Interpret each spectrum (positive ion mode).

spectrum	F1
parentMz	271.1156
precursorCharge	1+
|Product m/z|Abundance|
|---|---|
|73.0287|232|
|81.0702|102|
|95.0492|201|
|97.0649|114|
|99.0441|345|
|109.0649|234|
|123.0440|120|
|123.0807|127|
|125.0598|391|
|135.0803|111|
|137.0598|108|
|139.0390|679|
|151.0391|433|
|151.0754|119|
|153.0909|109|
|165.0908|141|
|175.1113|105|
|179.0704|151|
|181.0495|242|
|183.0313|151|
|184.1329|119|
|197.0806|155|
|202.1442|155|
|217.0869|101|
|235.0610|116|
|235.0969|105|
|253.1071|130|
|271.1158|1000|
Ion formula probably C11H20NaO6+. This ion alone may not settle the call. Retention 1.4 min.
Fragment ions: 271.1158 C11H20NaO6+ (precursor); 197.0806 C10H13O4+ loss of CH7NaO2; 179.0704 C10H11O3+ loss of CH9NaO3; 165.0908 C10H13O2+ loss of CH7NaO4; 153.0909 C9H13O2+ loss of C2H7NaO4; 151.0754 C9H11O2+ loss of C2H9NaO4; 151.0391 C8H7O3+ loss of C3H13NaO3; 139.0390 C7H7O3+ loss of C4H13NaO3; 137.0598 C8H9O2+ loss of C3H11NaO4; 125.0598 C7H9O2+ loss of C4H11NaO4; 123.0440 C7H7O2+ loss of C4H13NaO4; 109.0649 C7H9O+ loss of C4H11NaO5; 99.0441 C5H7O2+ loss of C6H13NaO4; 97.0649 C6H9O+ loss of C5H11NaO5; 95.0492 C6H7O+ loss of C5H13NaO5; 81.0702 C6H9+ loss of C5H11NaO6; 73.0287 C3H5O2+ loss of C8H15NaO4

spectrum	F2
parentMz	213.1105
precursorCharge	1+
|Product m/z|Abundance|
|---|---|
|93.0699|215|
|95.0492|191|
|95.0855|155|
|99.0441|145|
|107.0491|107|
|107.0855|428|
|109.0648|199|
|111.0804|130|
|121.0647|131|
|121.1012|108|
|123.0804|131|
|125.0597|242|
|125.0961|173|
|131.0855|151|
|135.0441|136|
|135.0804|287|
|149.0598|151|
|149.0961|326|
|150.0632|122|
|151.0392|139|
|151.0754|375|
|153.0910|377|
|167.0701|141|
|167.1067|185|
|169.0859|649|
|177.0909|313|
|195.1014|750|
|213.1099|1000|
Ranked ion formulas (unconfirmed): C11H17O4+ (score 0.88, explains 100%). Assuming C11H17O4+: main product ions: 195.1014 C11H15O3+, 177.0909 C11H13O2+, 169.0859 C9H13O3+, 167.1067 C10H15O2+, 167.0701 C9H11O3+, 153.0910 C9H13O2+, 151.0754 C9H11O2+, 151.0392 C8H7O3+, 149.0598 C9H9O2+, 135.0441 C8H7O2+, 131.0855 C10H11+, 125.0597 C7H9O2+, 121.0647 C8H9O+, 111.0804 C7H11O+, 109.0648 C7H9O+, 107.0855 C8H11+, 107.0491 C7H7O+, 99.0441 C5H7O2+, 95.0855 C7H11+, 95.0492 C6H7O+, 93.0699 C7H9+. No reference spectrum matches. Retention 1.1 min.

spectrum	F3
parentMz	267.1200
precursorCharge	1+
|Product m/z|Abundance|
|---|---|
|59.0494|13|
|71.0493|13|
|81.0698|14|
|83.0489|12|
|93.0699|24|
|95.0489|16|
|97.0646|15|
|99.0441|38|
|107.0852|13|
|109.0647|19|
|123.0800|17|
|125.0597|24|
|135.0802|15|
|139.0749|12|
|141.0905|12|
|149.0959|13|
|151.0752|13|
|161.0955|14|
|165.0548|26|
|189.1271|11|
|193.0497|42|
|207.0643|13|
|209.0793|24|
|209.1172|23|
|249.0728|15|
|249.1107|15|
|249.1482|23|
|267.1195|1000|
Ion C12H20NaO5+, likely [M+Na]+ of C12H20O5; structure open. A better scan would help confirm this. Retention 1.1 min.
Fragment ions: 267.1195 C12H20NaO5+ (precursor); 249.1107 C12H18NaO4+ loss of H2O; 209.1172 C12H17O3+ loss of H3NaO2; 207.0643 C9H12NaO4+ loss of C3H8O; 165.0548 C9H9O3+ loss of C3H11NaO2; 161.0955 C11H13O+ loss of CH7NaO4; 151.0752 C9H11O2+ loss of C3H9NaO3; 141.0905 C8H13O2+ loss of C4H7NaO3; 139.0749 C8H11O2+ loss of C4H9NaO3; 125.0597 C7H9O2+ loss of C5H11NaO3; 109.0647 C7H9O+ loss of C5H11NaO4; 107.0852 C8H11+ loss of C4H9NaO5; 99.0441 C5H7O2+ loss of C7H13NaO3; 97.0646 C6H9O+ loss of C6H11NaO4; 95.0489 C6H7O+ loss of C6H13NaO4; 93.0699 C7H9+ loss of C5H11NaO5; 83.0489 C5H7O+ loss of C7H13NaO4; 81.0698 C6H9+ loss of C6H11NaO5; 71.0493 C4H7O+ loss of C8H13NaO4; 59.0494 C3H7O+

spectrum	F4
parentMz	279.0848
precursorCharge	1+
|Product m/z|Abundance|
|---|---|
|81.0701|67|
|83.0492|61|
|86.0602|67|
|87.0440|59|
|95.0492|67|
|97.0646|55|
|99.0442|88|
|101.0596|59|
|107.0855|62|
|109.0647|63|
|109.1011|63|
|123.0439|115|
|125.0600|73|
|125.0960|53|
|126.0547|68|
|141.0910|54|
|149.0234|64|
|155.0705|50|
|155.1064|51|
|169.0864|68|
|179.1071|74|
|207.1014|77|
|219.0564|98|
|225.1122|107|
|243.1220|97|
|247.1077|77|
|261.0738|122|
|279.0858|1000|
Ion formula probably C14H15O6+. A better scan would help confirm this. Retention 1.2 min.
Fragment ions: 279.0858 C14H15O6+ (precursor); 261.0738 C14H13O5+ loss of H2O; 207.1014 C12H15O3+ loss of C2O3; 179.1071 C11H15O2+ loss of C3O4; 155.0705 C8H11O3+ loss of C6H4O3; 149.0234 C8H5O3+ loss of C6H10O3; 125.0600 C7H9O2+ loss of C7H6O4; 123.0439 C7H7O2+ loss of C7H8O4; 109.0647 C7H9O+ loss of C7H6O5; 107.0855 C8H11+ loss of C6H4O6; 101.0596 C5H9O2+ loss of C9H6O4; 99.0442 C5H7O2+ loss of C9H8O4; 97.0646 C6H9O+ loss of C8H6O5; 95.0492 C6H7O+ loss of C8H8O5; 87.0440 C4H7O2+ loss of C10H8O4; 83.0492 C5H7O+ loss of C9H8O5; 81.0701 C6H9+ loss of C8H6O6

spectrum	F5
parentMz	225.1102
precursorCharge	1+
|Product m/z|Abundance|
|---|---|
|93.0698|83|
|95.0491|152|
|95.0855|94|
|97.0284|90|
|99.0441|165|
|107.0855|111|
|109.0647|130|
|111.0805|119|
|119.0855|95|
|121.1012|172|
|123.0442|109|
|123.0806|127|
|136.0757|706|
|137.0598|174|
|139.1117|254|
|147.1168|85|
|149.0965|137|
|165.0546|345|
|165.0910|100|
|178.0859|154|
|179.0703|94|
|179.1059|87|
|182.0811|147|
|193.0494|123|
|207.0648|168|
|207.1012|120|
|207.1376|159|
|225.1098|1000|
Ion formula probably C10H18NaO4+. A better scan would help confirm this. Retention 1.1 min.
Fragment ions: 225.1098 C10H18NaO4+ (precursor); 165.0910 C10H13O2+ loss of H5NaO2; 139.1117 C9H15O+ loss of CH3NaO3; 137.0598 C8H9O2+ loss of C2H9NaO2; 123.0442 C7H7O2+ loss of C3H11NaO2; 119.0855 C9H11+ loss of CH7NaO4; 111.0805 C7H11O+ loss of C3H7NaO3; 109.0647 C7H9O+ loss of C3H9NaO3; 107.0855 C8H11+ loss of C2H7NaO4; 99.0441 C5H7O2+ loss of C5H11NaO2; 97.0284 C5H5O2+ loss of C5H13NaO2; 95.0855 C7H11+ loss of C3H7NaO4; 95.0491 C6H7O+ loss of C4H11NaO3; 93.0698 C7H9+ loss of C3H9NaO4

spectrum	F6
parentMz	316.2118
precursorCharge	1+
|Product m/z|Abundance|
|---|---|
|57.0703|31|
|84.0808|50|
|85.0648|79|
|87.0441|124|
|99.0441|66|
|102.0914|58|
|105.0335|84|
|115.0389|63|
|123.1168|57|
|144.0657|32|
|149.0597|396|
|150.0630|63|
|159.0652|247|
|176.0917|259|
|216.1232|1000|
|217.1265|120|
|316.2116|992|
Tentatively COC(=O)CCC(=O)OCCN1C(C)(C)CC(O)CC1(C)C or a related isomer (C16H29NO5, [M+H]+). Retention 1.4 min.
Fragment ions: 316.2116 C16H30NO5+ (precursor); 216.1232 C10H18NO4+ loss of C6H12O; 176.0917 C7H14NO4+ loss of C9H16O; 159.0652 C7H11O4+ loss of C9H19NO; 149.0597 C9H9O2+ loss of C7H21NO3; 123.1168 C9H15+ loss of C7H15NO5; 115.0389 C5H7O3+; 105.0335 C7H5O+; 102.0914 C5H12NO+; 99.0441 C5H7O2+; 87.0441 C4H7O2+; 85.0648 C5H9O+; 84.0808 C5H10N+
Ranked candidates for C16H29NO5 [M+H]+: 0.41 COC(=O)CCC(=O)OCCN1C(C)(C)CC(O)CC1(C)C; 0.07 C=C(CC(=O)OC)OOCCN1C(C)(C)CC(O)CC1(C)C; 0.05 COC(=O)CCC(=O)OCCN1C(C)(C)CCC(O)C1(C)C; 0.47 not listed

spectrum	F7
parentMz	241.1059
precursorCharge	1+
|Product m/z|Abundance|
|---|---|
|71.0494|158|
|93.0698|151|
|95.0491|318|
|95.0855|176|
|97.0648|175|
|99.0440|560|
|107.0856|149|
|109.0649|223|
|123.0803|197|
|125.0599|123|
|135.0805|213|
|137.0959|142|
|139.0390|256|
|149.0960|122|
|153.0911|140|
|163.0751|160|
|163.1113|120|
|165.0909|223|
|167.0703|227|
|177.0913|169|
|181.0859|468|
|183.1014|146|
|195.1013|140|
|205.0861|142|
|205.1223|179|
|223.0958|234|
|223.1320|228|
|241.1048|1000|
Losses from the precursor: H2O to 223.0958, C2H4O2 to 181.0859, C5H8O4 to 109.0649, C6H10O4 to 95.0491. Ranked ion formulas (unconfirmed): C12H17O5+ (score 0.90, explains 90%). The first would be C12H16O5 as [M+H]+. Assuming C12H17O5+: assigned ions: 223.0958 C12H15O4+, 205.0861 C12H13O3+, 195.1013 C11H15O3+, 183.1014 C10H15O3+, 181.0859 C10H13O3+, 177.0913 C11H13O2+, 167.0703 C9H11O3+, 165.0909 C10H13O2+, 163.1113 C11H15O+, 163.0751 C10H11O2+, 153.0911 C9H13O2+, 139.0390 C7H7O3+, 137.0959 C9H13O+, 125.0599 C7H9O2+, 109.0649 C7H9O+, 107.0856 C8H11+, 99.0440 C5H7O2+, 97.0648 C6H9O+, 95.0855 C7H11+, 95.0491 C6H7O+, 93.0698 C7H9+, 71.0494 C4H7O+. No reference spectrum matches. Retention 1.3 min.

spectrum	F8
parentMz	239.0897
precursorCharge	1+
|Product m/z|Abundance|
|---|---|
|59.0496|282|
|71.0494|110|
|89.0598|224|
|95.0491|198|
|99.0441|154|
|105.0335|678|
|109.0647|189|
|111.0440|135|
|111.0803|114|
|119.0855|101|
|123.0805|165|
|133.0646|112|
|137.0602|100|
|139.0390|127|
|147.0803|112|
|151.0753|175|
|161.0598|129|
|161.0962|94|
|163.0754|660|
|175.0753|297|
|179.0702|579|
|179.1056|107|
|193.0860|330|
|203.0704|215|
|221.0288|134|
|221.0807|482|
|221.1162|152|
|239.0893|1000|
Ion formula probably C12H15O5+. A better scan would help confirm this. Retention 1.1 min.
Fragment ions: 239.0893 C12H15O5+ (precursor); 221.0807 C12H13O4+ loss of H2O; 203.0704 C12H11O3+ loss of 2 H2O; 193.0860 C11H13O3+ loss of CH2O2; 179.0702 C10H11O3+ loss of C2H4O2; 175.0753 C11H11O2+ loss of CH2O2 + H2O; 163.0754 C10H11O2+ loss of C2H4O3; 161.0962 C11H13O+ loss of CH2O4; 161.0598 C10H9O2+ loss of C2H6O3; 151.0753 C9H11O2+ loss of C3H4O3; 147.0803 C10H11O+ loss of C2H4O4; 139.0390 C7H7O3+ loss of C5H8O2; 137.0602 C8H9O2+ loss of C4H6O3; 133.0646 C9H9O+ loss of C3H6O4; 119.0855 C9H11+ loss of C3H4O5; 111.0803 C7H11O+ loss of C5H4O4; 111.0440 C6H7O2+ loss of C6H8O3; 109.0647 C7H9O+ loss of C5H6O4; 105.0335 C7H5O+ loss of C5H10O4; 99.0441 C5H7O2+ loss of C7H8O3; 95.0491 C6H7O+ loss of C6H8O4; 89.0598 C4H9O2+ loss of C8H6O3; 71.0494 C4H7O+ loss of C8H8O4; 59.0496 C3H7O+ loss of C9H8O4

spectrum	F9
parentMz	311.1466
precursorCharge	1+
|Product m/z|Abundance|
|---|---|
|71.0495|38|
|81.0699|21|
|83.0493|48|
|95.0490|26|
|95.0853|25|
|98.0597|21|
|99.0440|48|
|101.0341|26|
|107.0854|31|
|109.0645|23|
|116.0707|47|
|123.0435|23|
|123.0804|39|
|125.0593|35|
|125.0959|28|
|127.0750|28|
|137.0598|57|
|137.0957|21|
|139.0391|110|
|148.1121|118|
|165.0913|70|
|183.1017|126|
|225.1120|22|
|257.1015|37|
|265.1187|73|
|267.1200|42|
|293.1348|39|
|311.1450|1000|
Ion formula probably C14H24NaO6+. A better scan would help confirm this. Retention 1.4 min.
Fragment ions: 311.1450 C14H24NaO6+ (precursor); 293.1348 C14H22NaO5+ loss of H2O; 267.1200 C12H20NaO5+ loss of C2H4O; 225.1120 C12H17O4+ loss of C2H7NaO2; 183.1017 C10H15O3+ loss of C4H9NaO3; 165.0913 C10H13O2+ loss of C4H11NaO4; 139.0391 C7H7O3+ loss of C7H17NaO3; 137.0957 C9H13O+ loss of C5H11NaO5; 137.0598 C8H9O2+ loss of C6H15NaO4; 127.0750 C7H11O2+ loss of C7H13NaO4; 125.0593 C7H9O2+ loss of C7H15NaO4; 123.0435 C7H7O2+ loss of C7H17NaO4; 109.0645 C7H9O+; 107.0854 C8H11+; 99.0440 C5H7O2+; 95.0853 C7H11+; 95.0490 C6H7O+; 83.0493 C5H7O+; 81.0699 C6H9+; 71.0495 C4H7O+

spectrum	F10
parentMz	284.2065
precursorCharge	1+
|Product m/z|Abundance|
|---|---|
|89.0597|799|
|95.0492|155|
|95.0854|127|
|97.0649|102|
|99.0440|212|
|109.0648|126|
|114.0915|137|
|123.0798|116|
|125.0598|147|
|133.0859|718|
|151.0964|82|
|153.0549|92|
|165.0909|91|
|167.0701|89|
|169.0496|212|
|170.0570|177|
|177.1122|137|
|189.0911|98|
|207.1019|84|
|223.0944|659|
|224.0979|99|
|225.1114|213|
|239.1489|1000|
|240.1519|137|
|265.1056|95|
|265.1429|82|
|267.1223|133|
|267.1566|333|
Ion C12H30NO6+, likely [M+NH4]+ of C12H26O6; structure open. A better scan would help confirm this. Retention 1.0 min.
Fragment ions: 239.1489 C10H23O6+ loss of C2H7N; 151.0964 C6H15O4+ loss of C6H15NO2; 125.0598 C7H9O2+ loss of C5H21NO4; 109.0648 C7H9O+ loss of C5H21NO5; 99.0440 C5H7O2+ loss of C7H23NO4; 97.0649 C6H9O+ loss of C6H21NO5; 95.0854 C7H11+ loss of C5H19NO6; 95.0492 C6H7O+ loss of C6H23NO5; 89.0597 C4H9O2+ loss of C8H21NO4
Ranked candidates for C12H26O6 [M+NH4]+: 0.44 3,6,9,12,15-Pentaoxaheptadecan-1-ol, CCOCCOCCOCCOCCOCCO; 0.56 not listed

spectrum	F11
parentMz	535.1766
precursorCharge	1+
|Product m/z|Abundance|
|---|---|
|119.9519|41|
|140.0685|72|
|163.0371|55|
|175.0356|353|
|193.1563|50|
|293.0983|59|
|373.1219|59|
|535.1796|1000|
Ion C24H32NaO12+, likely [M+Na]+ of C24H32O12; structure open. Retention 1.1 min.
Fragment ions: 535.1796 C24H32NaO12+ (precursor); 193.1563 C11H22NaO+; 175.0356 C8H8NaO3+; 163.0371 C7H8NaO3+

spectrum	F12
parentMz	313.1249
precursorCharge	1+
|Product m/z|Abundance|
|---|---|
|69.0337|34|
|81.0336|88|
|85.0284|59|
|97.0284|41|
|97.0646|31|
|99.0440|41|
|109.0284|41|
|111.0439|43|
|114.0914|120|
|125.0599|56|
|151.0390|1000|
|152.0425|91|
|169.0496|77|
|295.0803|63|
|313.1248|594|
Ion formula probably C13H22NaO7+. A better scan would help confirm this. Retention 1.1 min.
Fragment ions: 313.1248 C13H22NaO7+ (precursor); 169.0496 C8H9O4+ loss of C5H13NaO3; 151.0390 C8H7O3+ loss of C5H15NaO4; 125.0599 C7H9O2+ loss of C6H13NaO5; 111.0439 C6H7O2+; 109.0284 C6H5O2+; 99.0440 C5H7O2+; 97.0284 C5H5O2+; 85.0284 C4H5O2+; 81.0336 C5H5O+

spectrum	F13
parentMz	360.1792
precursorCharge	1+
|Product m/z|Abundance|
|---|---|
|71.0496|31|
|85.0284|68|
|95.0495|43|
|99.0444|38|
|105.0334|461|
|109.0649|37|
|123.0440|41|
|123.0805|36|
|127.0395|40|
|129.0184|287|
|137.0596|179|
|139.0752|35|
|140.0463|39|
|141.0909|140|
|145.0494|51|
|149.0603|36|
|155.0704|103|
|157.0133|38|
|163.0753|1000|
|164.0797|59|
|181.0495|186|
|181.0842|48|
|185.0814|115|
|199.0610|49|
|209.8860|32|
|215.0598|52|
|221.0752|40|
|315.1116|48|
Ion C20H26NO5+, likely [M+NH4]+ of C20H22O5; structure open. Retention 1.1 min.
Fragment ions: 199.0610 C9H11O5+ loss of C11H15N; 185.0814 C9H13O4+ loss of C11H13NO; 181.0495 C9H9O4+ loss of C11H17NO; 163.0753 C10H11O2+ loss of C10H15NO3; 155.0704 C8H11O3+; 145.0494 C6H9O4+; 141.0909 C8H13O2+; 137.0596 C8H9O2+; 129.0184 C5H5O4+; 127.0395 C6H7O3+; 123.0440 C7H7O2+; 105.0334 C7H5O+; 95.0495 C6H7O+; 85.0284 C4H5O2+
Ranked candidates for C20H22O5 [M+NH4]+: 0.30 Di(propylene glycol) dibenzoate, CC(COCC(C)OC(=O)c1ccccc1)OC(=O)c1ccccc1; 0.14 2-(2-benzoyloxypropoxy)propyl benzoate, CC(COC(=O)c1ccccc1)OCC(C)OC(=O)c1ccccc1; 0.08 3-(3-benzoyloxypropoxy)propyl benzoate, O=C(OCCCOCCCOC(=O)c1ccccc1)c1ccccc1; 0.07 2-(1-benzoyloxypropan-2-yloxy)propyl benzoate, CC(COC(=O)c1ccccc1)OC(C)COC(=O)c1ccccc1; 0.41 not listed

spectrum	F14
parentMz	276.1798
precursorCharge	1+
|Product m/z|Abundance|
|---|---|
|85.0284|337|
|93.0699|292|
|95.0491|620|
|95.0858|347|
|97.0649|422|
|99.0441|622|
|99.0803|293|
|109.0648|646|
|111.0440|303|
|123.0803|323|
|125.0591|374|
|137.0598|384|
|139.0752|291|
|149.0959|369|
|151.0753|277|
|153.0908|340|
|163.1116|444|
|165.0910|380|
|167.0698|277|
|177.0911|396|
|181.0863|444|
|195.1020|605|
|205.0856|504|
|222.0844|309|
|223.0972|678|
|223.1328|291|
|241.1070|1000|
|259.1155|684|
Composition C13H26NO5+; not identified further. This ion alone may not settle the call. Retention 1.1 min.
Fragment ions: 223.1328 C13H19O3+ loss of 2 H2O + NH3; 195.1020 C11H15O3+ loss of C2H11NO2; 181.0863 C10H13O3+ loss of C3H13NO2; 177.0911 C11H13O2+ loss of C2H13NO3; 165.0910 C10H13O2+ loss of C3H13NO3; 163.1116 C11H15O+ loss of C2H11NO4; 151.0753 C9H11O2+ loss of C4H15NO3; 139.0752 C8H11O2+ loss of C5H15NO3; 137.0598 C8H9O2+ loss of C5H17NO3; 125.0591 C7H9O2+ loss of C6H17NO3; 111.0440 C6H7O2+ loss of C7H19NO3; 109.0648 C7H9O+ loss of C6H17NO4; 99.0803 C6H11O+ loss of C7H15NO4; 99.0441 C5H7O2+ loss of C8H19NO3; 97.0649 C6H9O+ loss of C7H17NO4; 95.0858 C7H11+ loss of C6H15NO5; 95.0491 C6H7O+ loss of C7H19NO4; 93.0699 C7H9+ loss of C6H17NO5; 85.0284 C4H5O2+ loss of C9H21NO3

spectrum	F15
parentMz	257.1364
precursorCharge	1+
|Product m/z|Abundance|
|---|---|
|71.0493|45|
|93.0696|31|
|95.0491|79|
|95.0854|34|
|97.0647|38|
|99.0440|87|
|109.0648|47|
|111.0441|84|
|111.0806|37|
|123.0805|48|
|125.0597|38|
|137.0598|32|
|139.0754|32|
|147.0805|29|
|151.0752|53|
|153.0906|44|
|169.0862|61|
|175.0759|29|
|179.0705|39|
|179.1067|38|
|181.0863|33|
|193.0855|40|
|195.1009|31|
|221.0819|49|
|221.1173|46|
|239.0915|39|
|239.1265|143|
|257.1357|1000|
Ion formula probably C11H22NaO5+. Retention 1.2 min.
Fragment ions: 257.1357 C11H22NaO5+ (precursor); 239.1265 C11H20NaO4+ loss of H2O; 179.1067 C11H15O2+ loss of H7NaO3; 169.0862 C9H13O3+ loss of C2H9NaO2; 153.0906 C9H13O2+ loss of C2H9NaO3; 151.0752 C9H11O2+ loss of C2H11NaO3; 147.0805 C10H11O+ loss of CH11NaO4; 139.0754 C8H11O2+ loss of C3H11NaO3; 137.0598 C8H9O2+ loss of C3H13NaO3; 125.0597 C7H9O2+ loss of C4H13NaO3; 111.0806 C7H11O+ loss of C4H11NaO4; 111.0441 C6H7O2+ loss of C5H15NaO3; 109.0648 C7H9O+ loss of C4H13NaO4; 99.0440 C5H7O2+ loss of C6H15NaO3; 97.0647 C6H9O+ loss of C5H13NaO4; 95.0854 C7H11+ loss of C4H11NaO5; 95.0491 C6H7O+ loss of C5H15NaO4; 93.0696 C7H9+ loss of C4H13NaO5; 71.0493 C4H7O+ loss of C7H15NaO4

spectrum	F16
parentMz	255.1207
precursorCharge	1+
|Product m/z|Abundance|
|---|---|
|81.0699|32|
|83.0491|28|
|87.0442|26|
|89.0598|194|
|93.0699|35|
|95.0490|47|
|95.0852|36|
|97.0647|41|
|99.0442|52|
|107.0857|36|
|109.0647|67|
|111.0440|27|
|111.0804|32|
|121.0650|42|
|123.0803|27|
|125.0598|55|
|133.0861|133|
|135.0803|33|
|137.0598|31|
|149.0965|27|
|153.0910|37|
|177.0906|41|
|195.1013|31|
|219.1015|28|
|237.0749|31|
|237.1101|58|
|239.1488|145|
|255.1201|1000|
Ion formula probably C11H20NaO5+. A better scan would help confirm this. Retention 1.0 min.
Fragment ions: 255.1201 C11H20NaO5+ (precursor); 237.1101 C11H18NaO4+ loss of H2O; 195.1013 C11H15O3+ loss of H5NaO2; 177.0906 C11H13O2+ loss of H7NaO3; 153.0910 C9H13O2+ loss of C2H7NaO3; 137.0598 C8H9O2+ loss of C3H11NaO3; 125.0598 C7H9O2+ loss of C4H11NaO3; 121.0650 C8H9O+ loss of C3H11NaO4; 111.0804 C7H11O+ loss of C4H9NaO4; 111.0440 C6H7O2+ loss of C5H13NaO3; 109.0647 C7H9O+ loss of C4H11NaO4; 107.0857 C8H11+ loss of C3H9NaO5; 99.0442 C5H7O2+ loss of C6H13NaO3; 97.0647 C6H9O+ loss of C5H11NaO4; 95.0852 C7H11+ loss of C4H9NaO5; 95.0490 C6H7O+ loss of C5H13NaO4; 93.0699 C7H9+ loss of C4H11NaO5; 89.0598 C4H9O2+ loss of C7H11NaO3; 87.0442 C4H7O2+ loss of C7H13NaO3; 83.0491 C5H7O+ loss of C6H13NaO4; 81.0699 C6H9+ loss of C5H11NaO5

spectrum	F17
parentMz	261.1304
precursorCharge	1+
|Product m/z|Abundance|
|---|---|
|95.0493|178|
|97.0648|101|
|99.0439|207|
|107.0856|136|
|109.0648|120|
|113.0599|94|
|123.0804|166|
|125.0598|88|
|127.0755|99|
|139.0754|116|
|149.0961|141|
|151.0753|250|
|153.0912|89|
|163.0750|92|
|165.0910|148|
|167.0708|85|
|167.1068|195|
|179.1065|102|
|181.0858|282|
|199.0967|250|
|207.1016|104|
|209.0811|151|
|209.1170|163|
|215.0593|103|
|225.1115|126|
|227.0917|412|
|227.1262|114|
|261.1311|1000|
Composition C10H22NaO6+; not identified further. Class: Organooxygen compounds. This ion alone may not settle the call. Retention 1.0 min.
Fragment ions: 261.1311 C10H22NaO6+ (precursor); 167.1068 C10H15O2+ loss of H7NaO4; 165.0910 C10H13O2+ loss of H9NaO4; 153.0912 C9H13O2+ loss of CH9NaO4; 151.0753 C9H11O2+ loss of CH11NaO4; 139.0754 C8H11O2+ loss of C2H11NaO4; 127.0755 C7H11O2+ loss of C3H11NaO4; 125.0598 C7H9O2+ loss of C3H13NaO4; 113.0599 C6H9O2+ loss of C4H13NaO4; 109.0648 C7H9O+ loss of C3H13NaO5; 107.0856 C8H11+ loss of C2H11NaO6; 99.0439 C5H7O2+ loss of C5H15NaO4; 97.0648 C6H9O+ loss of C4H13NaO5; 95.0493 C6H7O+ loss of C4H15NaO5

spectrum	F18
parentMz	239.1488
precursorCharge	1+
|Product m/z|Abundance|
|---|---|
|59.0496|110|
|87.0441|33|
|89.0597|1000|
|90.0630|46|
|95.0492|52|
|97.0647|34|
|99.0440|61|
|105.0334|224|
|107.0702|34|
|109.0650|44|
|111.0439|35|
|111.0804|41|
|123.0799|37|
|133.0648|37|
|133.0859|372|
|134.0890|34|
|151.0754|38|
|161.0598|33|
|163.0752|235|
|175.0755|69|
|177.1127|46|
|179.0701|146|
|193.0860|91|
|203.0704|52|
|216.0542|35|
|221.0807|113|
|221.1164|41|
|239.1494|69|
Tentatively pentaethylene glycol, OCCOCCOCCOCCOCCO or a related isomer (C10H22O6, [M+H]+). Retention 1.0 min.
Fragment ions: 239.1494 C10H23O6+ (precursor); 177.1127 C8H17O4+ loss of C2H6O2; 111.0804 C7H11O+ loss of C3H12O5; 109.0650 C7H9O+ loss of C3H14O5; 105.0334 C7H5O+ loss of C3H18O5; 99.0440 C5H7O2+ loss of C5H16O4; 95.0492 C6H7O+ loss of C4H16O5; 89.0597 C4H9O2+ loss of C6H14O4; 59.0496 C3H7O+ loss of C7H16O5
Ranked candidates for C10H22O6 [M+H]+: 0.43 pentaethylene glycol, OCCOCCOCCOCCOCCO; 0.57 not listed

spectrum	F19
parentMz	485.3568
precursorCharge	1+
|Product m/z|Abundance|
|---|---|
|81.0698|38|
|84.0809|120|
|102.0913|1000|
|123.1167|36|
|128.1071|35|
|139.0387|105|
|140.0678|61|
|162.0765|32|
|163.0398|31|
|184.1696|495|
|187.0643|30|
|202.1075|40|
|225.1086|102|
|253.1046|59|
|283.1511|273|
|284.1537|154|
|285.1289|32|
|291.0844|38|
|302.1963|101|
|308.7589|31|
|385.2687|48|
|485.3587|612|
Tentatively CC1(C)CC(OC(=O)CCC(=O)OC2CC(C)(C)N(CCO)C(C)(C)C2)CC(C)(C)N1CCO or a related isomer (C26H48N2O6, [M+H]+). Retention 1.3 min.
Fragment ions: 485.3587 C26H49N2O6+ (precursor); 385.2687 C20H37N2O5+ loss of C6H12O; 302.1963 C15H28NO5+ loss of C11H21NO; 225.1086 C7H17N2O6+; 184.1696 C11H22NO+; 139.0387 C7H7O3+; 102.0913 C5H12NO+; 84.0809 C5H10N+
Ranked candidates for C26H48N2O6 [M+H]+: 0.39 CC1(C)CC(OC(=O)CCC(=O)OC2CC(C)(C)N(CCO)C(C)(C)C2)CC(C)(C)N1CCO; 0.06 CCON1C(C)(C)CC(OC(=O)CCC(=O)OC2CC(C)(C)N(OCC)C(C)(C)C2)CC1(C)C; 0.55 not listed

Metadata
Organism or sample type: Homo sapiens
Acquired on: Q Exactive
Material: oral cavity swab
Time: day 6
Extract: ethanol-water (9:1)
Method: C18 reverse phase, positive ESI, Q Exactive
